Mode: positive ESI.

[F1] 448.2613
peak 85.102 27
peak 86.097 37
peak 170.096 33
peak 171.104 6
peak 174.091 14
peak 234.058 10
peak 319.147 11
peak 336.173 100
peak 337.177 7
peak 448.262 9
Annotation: Ion C24H38N3O3S+, likely [M+H]+ of C24H37N3O3S; structure open. Retention 24.6 min.
Possible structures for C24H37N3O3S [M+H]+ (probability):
- CCC(C)C(C)C(=O)NCCCCCNS(=O)(=O)c1cccc2c(N(C)C)cccc12 (in silico): 0.10
- not listed: 0.90
Peak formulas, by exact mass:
- 85.102 C6H13+
- 86.097 C5H12N+
- 170.096 C12H12N+
- 174.091 C11H12NO+
- 234.058 C12H12NO2S+
- 319.147 C17H23N2O2S+
- 336.173 C17H26N3O2S+
- 448.262 precursor

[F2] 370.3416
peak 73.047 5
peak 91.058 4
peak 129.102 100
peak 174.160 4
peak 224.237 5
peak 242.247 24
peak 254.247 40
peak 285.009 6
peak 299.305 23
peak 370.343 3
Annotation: Best ion formula, uncertain: C21H44N3O2+. This ion alone may not settle the call. Retention 26.8 min.
Peak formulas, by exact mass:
- 129.102 C6H13N2O+
- 174.160 C8H20N3O+
- 224.237 C15H30N+
- 242.247 C15H32NO+
- 254.247 C16H32NO+
- 370.343 precursor

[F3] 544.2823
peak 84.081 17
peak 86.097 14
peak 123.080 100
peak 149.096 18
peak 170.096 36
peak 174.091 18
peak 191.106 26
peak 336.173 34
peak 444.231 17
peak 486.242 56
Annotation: Best ion formula, uncertain: C29H42N3O5S+. Retention 26.9 min.
Peak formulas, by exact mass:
- 84.081 C5H10N+
- 86.097 C5H12N+
- 123.080 C8H11O+
- 149.096 C10H13O+
- 170.096 C12H12N+
- 174.091 C11H12NO+
- 191.106 C12H15O2+
- 336.173 C22H24O3+•
- 444.231 C24H34N3O3S+
- 486.242 C26H36N3O4S+

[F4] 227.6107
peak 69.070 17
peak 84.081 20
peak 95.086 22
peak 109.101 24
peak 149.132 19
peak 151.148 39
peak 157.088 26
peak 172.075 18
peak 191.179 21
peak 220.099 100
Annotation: No confident formula. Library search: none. Retention 23.5 min.

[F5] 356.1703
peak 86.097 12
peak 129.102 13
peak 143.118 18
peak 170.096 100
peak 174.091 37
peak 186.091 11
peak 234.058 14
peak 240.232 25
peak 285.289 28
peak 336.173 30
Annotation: By mass alone: 143.118 C7H15N2O+, 129.102 C6H13N2O+, 86.097 C5H12N+. No confident formula. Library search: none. Retention 24.3 min.

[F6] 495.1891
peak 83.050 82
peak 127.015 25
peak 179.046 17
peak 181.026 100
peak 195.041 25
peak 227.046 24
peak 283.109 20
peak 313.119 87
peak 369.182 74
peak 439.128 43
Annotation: Neutral losses: C4H8 to 439.128. By mass alone: 83.050 C5H7O+. No confident formula. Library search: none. Retention 24.4 min.

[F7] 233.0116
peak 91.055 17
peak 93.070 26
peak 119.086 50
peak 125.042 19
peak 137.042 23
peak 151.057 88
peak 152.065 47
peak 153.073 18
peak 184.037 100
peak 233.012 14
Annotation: By mass alone: 93.070 C7H9+, 91.055 C7H7+. No confident formula. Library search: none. Retention 24.7 min.

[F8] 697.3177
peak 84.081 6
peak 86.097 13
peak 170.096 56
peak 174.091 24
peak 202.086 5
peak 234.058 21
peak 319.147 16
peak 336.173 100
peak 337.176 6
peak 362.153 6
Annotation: By mass alone: 170.096 C12H12N+, 86.097 C5H12N+, 84.081 C5H10N+. No confident formula. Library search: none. Retention 26.1 min.

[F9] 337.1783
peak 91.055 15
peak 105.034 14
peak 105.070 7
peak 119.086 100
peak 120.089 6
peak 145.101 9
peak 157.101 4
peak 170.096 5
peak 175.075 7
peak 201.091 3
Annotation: Ion C22H25O3+, likely [M+H]+ of C22H24O3; structure open. Retention 27.4 min.
Peak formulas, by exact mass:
- 91.055 C7H7+
- 105.034 C7H5O+
- 105.070 C8H9+
- 119.086 C9H11+
- 145.101 C11H13+
- 175.075 C11H11O2+

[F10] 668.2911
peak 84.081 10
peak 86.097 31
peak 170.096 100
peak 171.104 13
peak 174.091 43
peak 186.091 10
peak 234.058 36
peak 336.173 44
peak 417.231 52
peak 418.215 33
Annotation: Ion C34H46N5O5S2+, likely [M+H]+ of C34H45N5O5S2; structure open. Retention 25.1 min.
Possible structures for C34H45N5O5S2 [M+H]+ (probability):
- CN(C)c1cccc2c(S(=O)(=O)NCCCCCNC(=O)CCCCNS(=O)(=O)c3cccc4c(N(C)C)cccc34)cccc12 (in silico): 0.21
- not listed: 0.79
Peak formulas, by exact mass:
- 84.081 C5H10N+
- 86.097 C5H12N+
- 170.096 C12H12N+
- 171.104 C12H13N+•
- 174.091 C11H12NO+
- 186.091 C12H12NO+
- 234.058 C12H12NO2S+
- 336.173 C22H24O3+•
- 417.231 C22H33N4O2S+

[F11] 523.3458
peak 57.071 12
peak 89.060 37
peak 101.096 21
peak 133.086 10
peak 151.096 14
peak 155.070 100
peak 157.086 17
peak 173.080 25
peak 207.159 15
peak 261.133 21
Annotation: Tentatively bis[2-[2-(2-butoxyethoxy)ethoxy]ethyl] hexanedioate, CCCCOCCOCCOCCOC(=O)CCCCC(=O)OCCOCCOCCOCCCC or a related isomer (C26H50O10, [M+H]+). Likely class: Organooxygen compounds. Retention 27.1 min.
Possible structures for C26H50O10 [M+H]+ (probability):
- bis[2-[2-(2-butoxyethoxy)ethoxy]ethyl] hexanedioate, CCCCOCCOCCOCCOC(=O)CCCCC(=O)OCCOCCOCCOCCCC: 0.44
- not listed: 0.56
Peak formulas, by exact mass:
- 57.071 C4H9+
- 89.060 C4H9O2+
- 101.096 C6H13O+
- 133.086 C6H13O3+
- 151.096 C6H15O4+
- 155.070 C8H11O3+
- 157.086 C8H13O3+
- 173.080 C8H13O4+
- 207.159 C10H23O4+
- 261.133 C12H21O6+

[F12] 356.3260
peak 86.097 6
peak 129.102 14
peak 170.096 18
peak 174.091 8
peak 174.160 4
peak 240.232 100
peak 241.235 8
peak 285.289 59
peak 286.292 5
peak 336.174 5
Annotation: Ranked ion formulas (unconfirmed): C20H42N3O2+ (58% of fragment height). The first would be C20H41N3O2 as [M+H]+. Assuming C20H42N3O2+: main product ions: 285.289 C17H37N2O+, 240.232 C15H30NO+, 174.160 C8H20N3O+, 129.102 C6H13N2O+, 86.097 C5H12N+. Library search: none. Retention 27.8 min.

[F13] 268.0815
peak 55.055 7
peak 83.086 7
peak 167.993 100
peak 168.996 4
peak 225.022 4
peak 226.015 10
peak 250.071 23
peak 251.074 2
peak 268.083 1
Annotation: Ion C13H18NOS2+, likely [M+H]+ of C13H17NOS2; structure open. Retention 25.6 min.
Possible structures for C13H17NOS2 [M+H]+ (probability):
- 3-(1,3-benzothiazol-2-ylsulfanylmethyl)pentan-3-ol, CCC(O)(CC)CSc1nc2ccccc2s1: 0.23
- 1-(1,3-benzothiazol-2-ylsulfanyl)-2,3-dimethylbutan-2-ol, CC(C)C(C)(O)CSc1nc2ccccc2s1: 0.16
- not listed: 0.61
Peak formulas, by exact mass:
- 55.055 C4H7+
- 83.086 C6H11+
- 167.993 C7H6NS2+
- 250.071 C13H16NS2+
- 268.083 precursor

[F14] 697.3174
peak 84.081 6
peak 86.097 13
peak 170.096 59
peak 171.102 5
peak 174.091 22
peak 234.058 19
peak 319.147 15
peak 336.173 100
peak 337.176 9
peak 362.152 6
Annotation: By mass alone: 170.096 C12H12N+, 86.097 C5H12N+, 84.081 C5H10N+. No confident formula. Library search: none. Retention 25.2 min.

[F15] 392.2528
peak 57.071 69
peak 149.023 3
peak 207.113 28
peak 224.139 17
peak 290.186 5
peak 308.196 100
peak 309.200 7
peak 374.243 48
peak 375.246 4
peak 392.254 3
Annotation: Ion C21H34N3O4+, likely [M+H]+ of C21H33N3O4; structure open. Retention 25.9 min.
Possible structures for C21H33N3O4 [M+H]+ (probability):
- CC(C)(C)C(=O)Nc1cc(NC(=O)C(C)(C)C)c(O)c(NC(=O)C(C)(C)C)c1 (in silico): 0.19
- not listed: 0.81
Peak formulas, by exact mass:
- 57.071 C4H9+
- 207.113 C11H15N2O2+
- 224.139 C11H18N3O2+
- 290.186 C16H24N3O2+
- 308.196 C16H26N3O3+
- 374.243 C21H32N3O3+
- 392.254 precursor

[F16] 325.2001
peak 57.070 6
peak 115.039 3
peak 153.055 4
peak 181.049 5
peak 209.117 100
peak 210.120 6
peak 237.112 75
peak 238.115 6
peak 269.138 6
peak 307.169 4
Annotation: Ion C18H29O5+, likely [M+H]+ of C18H28O5; structure open. Retention 26.7 min.
Peak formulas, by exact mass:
- 57.070 C4H9+
- 181.049 C9H9O4+
- 209.117 C12H17O3+
- 237.112 C13H17O4+

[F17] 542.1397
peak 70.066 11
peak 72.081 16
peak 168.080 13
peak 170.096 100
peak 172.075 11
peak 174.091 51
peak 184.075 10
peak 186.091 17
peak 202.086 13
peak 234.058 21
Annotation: Best ion formula, uncertain: C26H28N3O6S2+. Retention 27.5 min.
Peak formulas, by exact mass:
- 70.066 C4H8N+
- 72.081 C4H10N+
- 170.096 C12H12N+
- 172.075 C11H10NO+
- 174.091 C11H12NO+
- 186.091 C12H12NO+
- 202.086 C12H12NO2+
- 234.058 C12H12NO2S+

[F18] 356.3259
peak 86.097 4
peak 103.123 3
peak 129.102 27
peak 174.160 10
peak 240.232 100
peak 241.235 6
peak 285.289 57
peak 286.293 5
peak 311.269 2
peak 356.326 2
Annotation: Best ion formula, uncertain: C20H42N3O2+. Retention 23.5 min.
Peak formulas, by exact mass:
- 129.102 C6H13N2O+
- 174.160 C8H20N3O+
- 240.232 C15H30NO+
- 285.289 C17H37N2O+
- 356.326 precursor

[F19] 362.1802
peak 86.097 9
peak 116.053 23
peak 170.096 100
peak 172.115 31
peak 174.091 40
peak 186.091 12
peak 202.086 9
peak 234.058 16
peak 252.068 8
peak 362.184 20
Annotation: By mass alone: 86.097 C5H12N+. No confident formula. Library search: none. Retention 27.5 min.

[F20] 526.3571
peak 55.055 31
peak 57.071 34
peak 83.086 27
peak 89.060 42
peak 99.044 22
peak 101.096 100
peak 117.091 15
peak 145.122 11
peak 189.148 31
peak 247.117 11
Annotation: Tentatively bis[2-[2-(2-butoxyethoxy)ethoxy]ethyl] pentanedioate, CCCCOCCOCCOCCOC(=O)CCCC(=O)OCCOCCOCCOCCCC or a related isomer (C25H48O10, [M+NH4]+). Retention 26.4 min.
Possible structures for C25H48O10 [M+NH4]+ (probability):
- bis[2-[2-(2-butoxyethoxy)ethoxy]ethyl] pentanedioate, CCCCOCCOCCOCCOC(=O)CCCC(=O)OCCOCCOCCOCCCC: 0.18
- CCCCOCCOCCOCCOC(=O)CCC(CCOCCOCCOCCCC)C(=O)O: 0.03
- not listed: 0.79
Peak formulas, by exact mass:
- 55.055 C4H7+
- 57.071 C4H9+
- 83.086 C6H11+
- 89.060 C4H9O2+
- 99.044 C5H7O2+
- 101.096 C6H13O+
- 117.091 C6H13O2+
- 145.122 C8H17O2+
- 189.148 C10H21O3+

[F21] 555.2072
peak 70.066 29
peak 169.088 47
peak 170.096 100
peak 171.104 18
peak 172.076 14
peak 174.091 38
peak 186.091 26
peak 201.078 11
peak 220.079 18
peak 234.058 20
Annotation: Tentatively CN(C)c1cccc2c(S(=O)(=O)NCCCCNS(=O)(=O)c3cccc4c(N(C)C)cccc34)cccc12 or a related isomer (C28H34N4O4S2, [M+H]+). Retention 27.4 min.
Possible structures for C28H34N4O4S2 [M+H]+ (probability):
- CN(C)c1cccc2c(S(=O)(=O)NCCCCNS(=O)(=O)c3cccc4c(N(C)C)cccc34)cccc12: 0.37
- CN(C)c1cccc2c(S(=O)(=O)N(CCCCN)S(=O)(=O)c3cccc4c(N(C)C)cccc34)cccc12: 0.06
- not listed: 0.57
Peak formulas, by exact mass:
- 70.066 C4H8N+
- 169.088 C12H11N+•
- 170.096 C12H12N+
- 171.104 C12H13N+•
- 172.076 C11H10NO+
- 174.091 C11H12NO+
- 186.091 C12H12NO+
- 201.078 C10H9N4O+
- 220.079 C12H14NOS+
- 234.058 C12H12NO2S+

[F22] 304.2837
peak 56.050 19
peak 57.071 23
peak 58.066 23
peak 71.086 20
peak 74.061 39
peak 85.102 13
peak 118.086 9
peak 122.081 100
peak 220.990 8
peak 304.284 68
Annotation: Tentatively N,N-bis(2-hydroxyethyl)tridecan-1-amine oxide, CCCCCCCCCCCCC[N+]([O-])(CCO)CCO or a related isomer (C17H37NO3, [M+H]+). Retention 24.0 min.
Possible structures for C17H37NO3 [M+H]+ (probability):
- N,N-bis(2-hydroxyethyl)tridecan-1-amine oxide, CCCCCCCCCCCCC[N+]([O-])(CCO)CCO: 0.32
- CCCCCCCCCCCC(C)[N+]([O-])(CCO)CCO (in silico): 0.03
- not listed: 0.65
Peak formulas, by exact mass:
- 56.050 C3H6N+
- 57.071 C4H9+
- 58.066 C3H8N+
- 71.086 C5H11+
- 74.061 C3H8NO+
- 85.102 C6H13+
- 118.086 C5H12NO2+
- 122.081 C4H12NO3+
- 304.284 precursor

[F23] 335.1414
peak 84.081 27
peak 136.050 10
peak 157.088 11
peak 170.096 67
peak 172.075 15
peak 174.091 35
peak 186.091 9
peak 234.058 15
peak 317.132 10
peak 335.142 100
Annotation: Tentatively 1-[5-(dimethylamino)naphthalen-1-yl]sulfonylpiperidin-3-ol, CN(C)c1cccc2c(S(=O)(=O)N3CCCC(O)C3)cccc12 or a related isomer (C17H22N2O3S, [M+H]+). Retention 26.9 min.
Possible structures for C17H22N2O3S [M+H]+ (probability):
- 1-[5-(dimethylamino)naphthalen-1-yl]sulfonylpiperidin-3-ol, CN(C)c1cccc2c(S(=O)(=O)N3CCCC(O)C3)cccc12: 0.41
- 1-[5-(dimethylamino)naphthalen-1-yl]sulfonylpiperidin-4-ol, CN(C)c1cccc2c(S(=O)(=O)N3CCC(O)CC3)cccc12: 0.17
- CN(C)c1cccc2c(S(=O)(=O)N3CCCC3CO)cccc12: 0.04
- not listed: 0.38
Peak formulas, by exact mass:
- 84.081 C5H10N+
- 157.088 C11H11N+•
- 170.096 C12H12N+
- 172.075 C11H10NO+
- 174.091 C11H12NO+
- 186.091 C12H12NO+
- 234.058 C12H12NO2S+
- 317.132 C17H21N2O2S+
- 335.142 precursor

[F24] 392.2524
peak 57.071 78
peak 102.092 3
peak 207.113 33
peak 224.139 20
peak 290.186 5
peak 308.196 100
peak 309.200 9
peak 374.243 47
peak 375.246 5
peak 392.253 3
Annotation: Ion C21H34N3O4+, likely [M+H]+ of C21H33N3O4; structure open. Retention 25.4 min.
Possible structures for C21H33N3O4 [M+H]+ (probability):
- CC(C)(C)C(=O)Nc1cc(NC(=O)C(C)(C)C)c(O)c(NC(=O)C(C)(C)C)c1 (in silico): 0.19
- not listed: 0.81
Peak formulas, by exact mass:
- 57.071 C4H9+
- 207.113 C11H15N2O2+
- 224.139 C11H18N3O2+
- 290.186 C16H24N3O2+
- 374.243 C21H32N3O3+
- 392.253 precursor

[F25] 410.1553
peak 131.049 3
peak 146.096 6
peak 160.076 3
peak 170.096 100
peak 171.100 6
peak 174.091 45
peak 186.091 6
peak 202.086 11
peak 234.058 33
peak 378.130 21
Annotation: Ion C19H28N3O3S2+, likely [M+H]+ of C19H27N3O3S2; structure open. Retention 24.0 min.
Possible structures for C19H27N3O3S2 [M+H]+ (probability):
- CN(C)c1cccc2c(S(=O)(=O)NCCCCNC(=O)CCS)cccc12: 0.18
- CN(C)c1cccc2c(S(=O)(=O)NCCCCCNC(=O)CS)cccc12 (in silico): 0.08
- not listed: 0.74
Peak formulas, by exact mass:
- 146.096 C10H12N+
- 170.096 C12H12N+
- 174.091 C11H12NO+
- 186.091 C12H12NO+
- 202.086 C12H12NO2+
- 234.058 C12H12NO2S+

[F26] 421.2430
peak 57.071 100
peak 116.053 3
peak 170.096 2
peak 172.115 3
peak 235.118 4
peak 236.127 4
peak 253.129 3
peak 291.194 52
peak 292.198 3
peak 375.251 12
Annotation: Ion C21H33N4O5+, likely [M+H]+ of C21H32N4O5; structure open. Retention 27.0 min.
Possible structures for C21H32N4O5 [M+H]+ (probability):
- CC(C)(C)C(=O)Nc1cc(NC(=O)C(C)(C)C)c([N+](=O)[O-])cc1NC(=O)C(C)(C)C (in silico): 0.20
- not listed: 0.80
Peak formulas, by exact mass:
- 57.071 C4H9+

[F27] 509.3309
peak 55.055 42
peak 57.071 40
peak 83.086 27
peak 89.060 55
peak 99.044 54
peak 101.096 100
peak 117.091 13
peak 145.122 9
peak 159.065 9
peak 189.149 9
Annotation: Tentatively bis[2-[2-(2-butoxyethoxy)ethoxy]ethyl] pentanedioate, CCCCOCCOCCOCCOC(=O)CCCC(=O)OCCOCCOCCOCCCC or a related isomer (C25H48O10, [M+H]+). Likely class: Carboxylic acids and derivatives. Retention 26.3 min.
Possible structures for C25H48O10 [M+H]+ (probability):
- bis[2-[2-(2-butoxyethoxy)ethoxy]ethyl] pentanedioate, CCCCOCCOCCOCCOC(=O)CCCC(=O)OCCOCCOCCOCCCC: 0.31
- CCCCOCCOCCOCCOC(=O)CC(C)C(=O)OCCOCCOCCOCCCC (in silico): 0.03
- not listed: 0.66
Peak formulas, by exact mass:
- 55.055 C4H7+
- 57.071 C4H9+
- 83.086 C6H11+
- 89.060 C4H9O2+
- 99.044 C5H7O2+
- 101.096 C6H13O+
- 117.091 C6H13O2+
- 145.122 C8H17O2+
- 159.065 C7H11O4+
- 189.149 C10H21O3+

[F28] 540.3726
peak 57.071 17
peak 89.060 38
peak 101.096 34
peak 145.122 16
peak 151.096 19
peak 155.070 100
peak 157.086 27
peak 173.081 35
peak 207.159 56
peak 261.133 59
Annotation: Tentatively bis[2-[2-(2-butoxyethoxy)ethoxy]ethyl] hexanedioate, CCCCOCCOCCOCCOC(=O)CCCCC(=O)OCCOCCOCCOCCCC or a related isomer (C26H50O10, [M+NH4]+). Retention 27.1 min.
Possible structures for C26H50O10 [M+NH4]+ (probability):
- bis[2-[2-(2-butoxyethoxy)ethoxy]ethyl] hexanedioate, CCCCOCCOCCOCCOC(=O)CCCCC(=O)OCCOCCOCCOCCCC: 0.29
- not listed: 0.71
Peak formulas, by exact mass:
- 57.071 C4H9+
- 89.060 C4H9O2+
- 101.096 C6H13O+
- 145.122 C8H17O2+
- 151.096 C6H15O4+
- 155.070 C8H11O3+
- 157.086 C8H13O3+
- 173.081 C8H13O4+
- 207.159 C10H23O4+
- 261.133 C12H21O6+

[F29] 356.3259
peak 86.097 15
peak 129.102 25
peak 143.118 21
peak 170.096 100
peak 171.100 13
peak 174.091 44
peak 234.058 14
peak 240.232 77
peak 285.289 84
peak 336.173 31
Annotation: By mass alone: 143.118 C7H15N2O+, 129.102 C6H13N2O+, 86.097 C5H12N+. Ranked ion formulas (unconfirmed): C20H42N3O2+ (60% of fragment height). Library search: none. Retention 24.1 min.

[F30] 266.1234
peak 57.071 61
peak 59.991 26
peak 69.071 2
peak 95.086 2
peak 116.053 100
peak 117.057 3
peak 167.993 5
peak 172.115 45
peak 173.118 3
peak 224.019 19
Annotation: Ion C11H24NO2S2+, likely [M+H]+ of C11H23NO2S2; structure open. Retention 27.0 min.
Possible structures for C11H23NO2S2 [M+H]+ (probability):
- CCCCN(CCCC)C(=S)S(=O)(=O)CC (in silico): 0.19
- not listed: 0.81
Peak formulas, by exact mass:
- 57.071 C4H9+
- 59.991 CH2NS+
- 116.053 C5H10NS+
- 172.115 C9H18NS+

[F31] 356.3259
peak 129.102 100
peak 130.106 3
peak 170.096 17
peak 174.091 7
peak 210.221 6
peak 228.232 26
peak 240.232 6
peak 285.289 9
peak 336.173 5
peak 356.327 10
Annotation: Best ion formula, uncertain: C20H42N3O2+. Retention 24.7 min.
Peak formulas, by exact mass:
- 129.102 C6H13N2O+
- 210.221 C14H28N+
- 228.232 C14H30NO+
- 240.232 C15H30NO+
- 356.327 precursor

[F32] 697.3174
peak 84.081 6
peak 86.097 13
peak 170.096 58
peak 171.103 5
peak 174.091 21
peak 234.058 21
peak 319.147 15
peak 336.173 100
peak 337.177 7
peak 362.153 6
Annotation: By mass alone: 170.096 C12H12N+, 86.097 C5H12N+, 84.081 C5H10N+. No confident formula. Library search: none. Retention 25.6 min.

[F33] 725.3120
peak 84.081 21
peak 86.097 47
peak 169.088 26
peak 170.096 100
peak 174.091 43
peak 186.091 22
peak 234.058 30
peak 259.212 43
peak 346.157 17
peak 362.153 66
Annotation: Ion C36H49N6O6S2+, likely [M+H]+ of C36H48N6O6S2; structure open. Retention 27.2 min.
Possible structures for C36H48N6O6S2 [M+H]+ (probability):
- CN(C)c1cccc2c(S(=O)(=O)NCCCCCNC(=O)C(=O)NCCCCCNS(=O)(=O)c3cccc4c(N(C)C)cccc34)cccc12 (in silico): 0.20
- not listed: 0.80
Peak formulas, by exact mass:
- 84.081 C5H10N+
- 86.097 C5H12N+
- 169.088 C12H11N+•
- 170.096 C12H12N+
- 174.091 C11H12NO+
- 186.091 C12H12NO+
- 234.058 C10H10N4OS+•
- 362.153 C10H28N5O5S2+

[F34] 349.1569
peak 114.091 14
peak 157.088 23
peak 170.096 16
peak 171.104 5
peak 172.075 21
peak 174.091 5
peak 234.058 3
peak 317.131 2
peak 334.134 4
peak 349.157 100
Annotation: Tentatively COCC1CCCN1S(=O)(=O)c1cccc2c(N(C)C)cccc12 or a related isomer (C18H24N2O3S, [M+H]+). Retention 27.9 min.
Possible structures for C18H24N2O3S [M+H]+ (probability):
- COCC1CCCN1S(=O)(=O)c1cccc2c(N(C)C)cccc12: 0.33
- not listed: 0.67
Peak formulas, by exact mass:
- 114.091 C6H12NO+
- 157.088 C11H11N+•
- 170.096 C12H12N+
- 171.104 C12H13N+•
- 172.075 C11H10NO+
- 174.091 C11H12NO+
- 234.058 C12H12NO2S+
- 334.134 C17H22N2O3S+•
- 349.157 precursor

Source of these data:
Source given for the study: environmental samples
Material: fracking fluid
Method: carboxylic derivatization
Project: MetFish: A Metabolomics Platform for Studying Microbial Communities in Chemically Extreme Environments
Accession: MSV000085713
